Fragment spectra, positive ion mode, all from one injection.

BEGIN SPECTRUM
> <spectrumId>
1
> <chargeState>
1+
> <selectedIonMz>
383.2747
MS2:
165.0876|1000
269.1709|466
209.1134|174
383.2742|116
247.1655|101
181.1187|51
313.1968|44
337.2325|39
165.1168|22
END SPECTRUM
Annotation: Formula candidates: C20H40NaO5+ (86% of fragment height). Observed at 478 s.

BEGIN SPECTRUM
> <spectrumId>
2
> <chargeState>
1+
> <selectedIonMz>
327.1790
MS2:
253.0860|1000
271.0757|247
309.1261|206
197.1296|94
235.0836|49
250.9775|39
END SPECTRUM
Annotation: Ion formula probably C17H27O6+. A better scan would help confirm this. Some main peaks are unassigned, so the spectrum may be mixed. Observed at 542 s.

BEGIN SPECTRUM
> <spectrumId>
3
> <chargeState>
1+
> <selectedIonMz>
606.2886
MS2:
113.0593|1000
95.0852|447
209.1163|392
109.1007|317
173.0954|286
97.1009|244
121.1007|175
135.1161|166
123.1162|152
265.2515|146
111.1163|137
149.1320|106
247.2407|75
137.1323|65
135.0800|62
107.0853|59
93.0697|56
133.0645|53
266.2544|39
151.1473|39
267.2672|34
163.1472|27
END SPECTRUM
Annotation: Likely formula C31H40O11 ([M+NH4]+, ion C31H44NO11+). Observed at 551 s.
Peaks: 93.0697 C7H9+; 95.0852 C7H11+; 97.1009 C7H13+; 107.0853 C8H11+; 109.1007 C8H13+; 111.1163 C8H15+; 113.0593 C6H9O2+; 121.1007 C9H13+; 123.1162 C9H15+; 133.0645 C9H9O+; 135.0800 C9H11O+; 135.1161 C10H15+; 137.1323 C10H17+; 149.1320 C11H17+; 173.0954 C12H13O+; 209.1163 C12H17O3+; 247.2407 C18H31+; 265.2515 C18H33O+

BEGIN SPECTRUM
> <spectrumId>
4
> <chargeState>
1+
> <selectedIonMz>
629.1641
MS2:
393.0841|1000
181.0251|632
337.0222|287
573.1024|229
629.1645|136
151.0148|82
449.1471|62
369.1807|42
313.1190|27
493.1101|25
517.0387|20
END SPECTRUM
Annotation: Mass differences fit C4H8 to 573.1024. Formula candidates: C25H34NaO17+ (97% of fragment height); C20H38O20P+ (97% of fragment height). If right, neutral C25H34O17, [M+Na]+. Assuming C25H34NaO17+: fragments: 573.1024 C21H26NaO17+, 449.1471 C15H29O15+, 393.0841 C11H21O15+, 337.0222 C7H13O15+, 181.0251 C10H6NaO2+. Observed at 497 s.

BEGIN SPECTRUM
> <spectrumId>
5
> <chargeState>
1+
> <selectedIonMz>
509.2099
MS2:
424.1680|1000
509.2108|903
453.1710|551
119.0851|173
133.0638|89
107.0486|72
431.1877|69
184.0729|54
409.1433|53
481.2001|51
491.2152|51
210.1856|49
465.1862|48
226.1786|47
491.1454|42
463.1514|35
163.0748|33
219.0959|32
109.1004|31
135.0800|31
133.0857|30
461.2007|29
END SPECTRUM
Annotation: By mass alone: 119.0851 C9H11+, 107.0486 C7H7O+. Observed at 578 s.

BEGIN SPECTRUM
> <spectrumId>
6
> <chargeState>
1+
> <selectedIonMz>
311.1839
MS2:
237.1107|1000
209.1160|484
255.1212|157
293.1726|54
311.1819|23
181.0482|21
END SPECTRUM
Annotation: Likely formula C17H26O5 ([M+H]+, ion C17H27O5+). Observed at 569 s.
Peaks: 209.1160 C12H17O3+ (loss of C5H10O2); 237.1107 C13H17O4+ (loss of C4H10O); 255.1212 C13H19O5+ (loss of C4H8); 293.1726 C17H25O4+ (loss of H2O); 311.1819 C17H27O5+ precursor

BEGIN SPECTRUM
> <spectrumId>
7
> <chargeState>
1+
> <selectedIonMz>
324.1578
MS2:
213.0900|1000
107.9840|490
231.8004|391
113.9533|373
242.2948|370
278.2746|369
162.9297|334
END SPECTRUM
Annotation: Ion formula probably C20H22NO3+. Observed at 519 s.

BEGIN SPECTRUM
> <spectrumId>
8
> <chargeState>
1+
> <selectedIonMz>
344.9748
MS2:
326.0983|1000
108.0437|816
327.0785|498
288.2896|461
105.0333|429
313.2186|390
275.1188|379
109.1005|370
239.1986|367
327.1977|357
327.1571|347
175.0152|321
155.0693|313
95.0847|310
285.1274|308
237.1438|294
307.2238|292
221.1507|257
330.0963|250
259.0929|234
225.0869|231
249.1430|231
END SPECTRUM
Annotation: By mass alone: 109.1005 C8H13+, 108.0437 C6H6NO+, 95.0847 C7H11+. Observed at 536 s.

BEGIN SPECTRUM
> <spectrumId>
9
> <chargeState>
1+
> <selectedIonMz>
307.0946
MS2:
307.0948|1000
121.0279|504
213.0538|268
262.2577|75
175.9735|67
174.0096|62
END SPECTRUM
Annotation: Likely formula C19H14O4 ([M+H]+, ion C19H15O4+). Observed at 514 s.
Peaks: 121.0279 C7H5O2+ (loss of C12H10O2); 213.0538 C13H9O3+ (loss of C6H6O); 307.0948 C19H15O4+ precursor
Possible structures for C19H14O4 [M+H]+ (probability): Cc1ccc2occ(C=CC(=O)c3ccccc3O)c(=O)c2c1, p=0.28; none of these, p=0.72

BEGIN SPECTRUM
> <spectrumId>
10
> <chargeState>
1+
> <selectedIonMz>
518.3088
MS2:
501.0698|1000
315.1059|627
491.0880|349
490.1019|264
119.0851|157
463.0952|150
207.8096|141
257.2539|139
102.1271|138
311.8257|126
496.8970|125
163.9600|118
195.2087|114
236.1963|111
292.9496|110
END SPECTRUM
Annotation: By mass alone: 119.0851 C9H11+, 102.1271 C6H16N+. Observed at 480 s.

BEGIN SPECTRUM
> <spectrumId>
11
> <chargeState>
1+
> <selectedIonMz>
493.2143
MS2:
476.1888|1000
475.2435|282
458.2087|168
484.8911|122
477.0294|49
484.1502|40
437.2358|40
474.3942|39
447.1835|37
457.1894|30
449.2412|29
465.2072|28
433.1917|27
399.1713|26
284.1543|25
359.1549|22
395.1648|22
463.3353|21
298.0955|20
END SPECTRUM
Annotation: Ion formula probably C24H33N2O9+. A better scan would help confirm this. Observed at 584 s.
Peaks: 476.1888 C24H30NO9+ (loss of NH3)

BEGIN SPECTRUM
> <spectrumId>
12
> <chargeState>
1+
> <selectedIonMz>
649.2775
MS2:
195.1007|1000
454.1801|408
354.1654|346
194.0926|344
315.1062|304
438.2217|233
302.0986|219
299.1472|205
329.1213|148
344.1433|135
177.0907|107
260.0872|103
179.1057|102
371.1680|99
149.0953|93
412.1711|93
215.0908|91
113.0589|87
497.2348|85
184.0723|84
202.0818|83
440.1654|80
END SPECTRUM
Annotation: By mass alone: 149.0953 C10H13O+, 113.0589 C6H9O2+. Formula candidates: C28H45N2O15+ (100% of fragment height). Observed at 584 s.

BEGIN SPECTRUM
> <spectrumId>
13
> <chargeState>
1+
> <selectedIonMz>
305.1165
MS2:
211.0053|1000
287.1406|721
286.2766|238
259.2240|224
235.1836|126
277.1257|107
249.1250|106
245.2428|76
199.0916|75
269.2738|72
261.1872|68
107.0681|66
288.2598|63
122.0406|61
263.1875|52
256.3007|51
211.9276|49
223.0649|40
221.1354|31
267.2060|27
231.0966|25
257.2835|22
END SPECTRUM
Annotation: Ion formula probably C20H17O3+. A better scan would help confirm this. Some main peaks are unassigned, so the spectrum may be mixed. Observed at 554 s.

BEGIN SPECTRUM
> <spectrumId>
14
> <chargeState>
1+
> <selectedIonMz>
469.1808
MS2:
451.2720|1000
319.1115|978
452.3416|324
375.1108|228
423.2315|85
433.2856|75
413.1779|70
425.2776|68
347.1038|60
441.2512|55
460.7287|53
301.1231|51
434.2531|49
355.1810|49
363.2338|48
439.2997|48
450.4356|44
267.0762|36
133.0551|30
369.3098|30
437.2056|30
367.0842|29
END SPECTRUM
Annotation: Ion formula probably C24H30NaO8+. Observed at 549 s.

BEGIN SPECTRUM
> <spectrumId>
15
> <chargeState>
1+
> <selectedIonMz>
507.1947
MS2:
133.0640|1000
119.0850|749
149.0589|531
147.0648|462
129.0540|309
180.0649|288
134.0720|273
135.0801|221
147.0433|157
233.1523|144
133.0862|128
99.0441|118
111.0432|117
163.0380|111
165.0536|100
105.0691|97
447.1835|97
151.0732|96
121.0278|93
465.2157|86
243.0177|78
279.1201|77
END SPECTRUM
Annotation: By mass alone: 135.0801 C9H11O+, 129.0540 C6H9O3+, 119.0850 C9H11+, 105.0691 C8H9+, 99.0441 C5H7O2+. Formula candidates: C24H31N2O10+ (86% of fragment height). Observed at 546 s.

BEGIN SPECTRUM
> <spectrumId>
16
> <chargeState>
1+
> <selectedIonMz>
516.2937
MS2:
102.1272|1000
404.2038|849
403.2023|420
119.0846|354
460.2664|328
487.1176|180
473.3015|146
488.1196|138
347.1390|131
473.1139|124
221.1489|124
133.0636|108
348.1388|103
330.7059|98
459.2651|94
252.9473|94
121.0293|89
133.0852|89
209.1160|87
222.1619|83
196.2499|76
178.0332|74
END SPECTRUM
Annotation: By mass alone: 133.0852 C6H13O3+, 119.0846 C9H11+, 102.1272 C6H16N+. Observed at 544 s.

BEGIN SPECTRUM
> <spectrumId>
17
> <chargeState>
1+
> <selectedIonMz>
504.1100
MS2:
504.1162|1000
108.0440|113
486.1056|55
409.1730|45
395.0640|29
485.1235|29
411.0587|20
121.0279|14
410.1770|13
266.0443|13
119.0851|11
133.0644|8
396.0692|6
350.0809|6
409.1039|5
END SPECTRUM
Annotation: By mass alone: 119.0851 C9H11+, 108.0440 C6H6NO+. Observed at 495 s.

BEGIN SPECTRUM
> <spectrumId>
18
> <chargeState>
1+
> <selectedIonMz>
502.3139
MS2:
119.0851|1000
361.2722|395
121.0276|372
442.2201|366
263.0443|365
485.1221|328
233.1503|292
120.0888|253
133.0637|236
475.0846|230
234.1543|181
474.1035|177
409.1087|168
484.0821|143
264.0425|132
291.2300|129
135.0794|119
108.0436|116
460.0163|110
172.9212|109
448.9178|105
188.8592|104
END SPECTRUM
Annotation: By mass alone: 119.0851 C9H11+. Observed at 528 s.

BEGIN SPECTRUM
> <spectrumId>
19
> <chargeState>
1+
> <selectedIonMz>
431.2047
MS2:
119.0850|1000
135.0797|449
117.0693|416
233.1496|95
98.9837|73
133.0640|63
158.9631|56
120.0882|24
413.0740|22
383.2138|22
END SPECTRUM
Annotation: Ion formula probably C24H31O7+. Observed at 527 s.
Peaks: 117.0693 C9H9+; 119.0850 C9H11+; 133.0640 C9H9O+; 135.0797 C9H11O+

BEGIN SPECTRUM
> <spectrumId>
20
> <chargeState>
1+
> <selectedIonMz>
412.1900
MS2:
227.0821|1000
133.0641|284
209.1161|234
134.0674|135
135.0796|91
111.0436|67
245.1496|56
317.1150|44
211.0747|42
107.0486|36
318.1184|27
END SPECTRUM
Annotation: By mass alone: 135.0796 C9H11O+, 111.0436 C6H7O2+. Observed at 542 s.

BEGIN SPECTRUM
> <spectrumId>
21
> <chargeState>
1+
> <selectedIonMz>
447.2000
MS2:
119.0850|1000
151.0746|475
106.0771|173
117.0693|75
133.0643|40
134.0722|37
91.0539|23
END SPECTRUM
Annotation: Likely formula C24H30O8 ([M+H]+, ion C24H31O8+). Observed at 524 s.
Peaks: 106.0771 C8H10+•; 117.0693 C9H9+; 119.0850 C9H11+; 133.0643 C9H9O+; 151.0746 C9H11O2+
Possible structures for C24H30O8 [M+H]+ (probability): COc1ccc(C2OC3COC(c4ccc(C)c(C)c4)OC3C(C(O)CO)O2)cc1OC, p=0.12; COc1ccc(C2OCC3OC(c4ccc(C)c(C)c4)OC(C(O)CO)C3O2)cc1OC, p=0.09; none of these, p=0.79

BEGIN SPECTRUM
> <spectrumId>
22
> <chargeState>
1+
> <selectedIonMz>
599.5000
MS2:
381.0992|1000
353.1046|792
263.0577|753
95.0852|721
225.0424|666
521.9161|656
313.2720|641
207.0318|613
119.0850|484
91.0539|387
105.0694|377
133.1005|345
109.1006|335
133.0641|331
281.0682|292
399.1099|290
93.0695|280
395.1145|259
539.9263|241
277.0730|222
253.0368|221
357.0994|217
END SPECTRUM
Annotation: Ion formula probably C39H67O4+. Some main peaks are unassigned, so the spectrum may be mixed. Observed at 586 s.

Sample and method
Species: Homo sapiens
Instrument: LTQ Orbitrap Velos
Preparation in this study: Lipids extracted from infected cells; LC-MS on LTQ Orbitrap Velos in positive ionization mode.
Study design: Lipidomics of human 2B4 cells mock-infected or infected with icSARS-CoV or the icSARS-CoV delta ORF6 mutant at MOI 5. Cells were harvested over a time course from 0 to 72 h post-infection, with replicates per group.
Material: cells
Strain: 2B4
Time: 36 h post-infection
Method: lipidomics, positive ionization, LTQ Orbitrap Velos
Treatment: icSARS-CoV infection
Dose: MOI 5
Data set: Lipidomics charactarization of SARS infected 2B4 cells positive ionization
Keywords: proteomics
Accession: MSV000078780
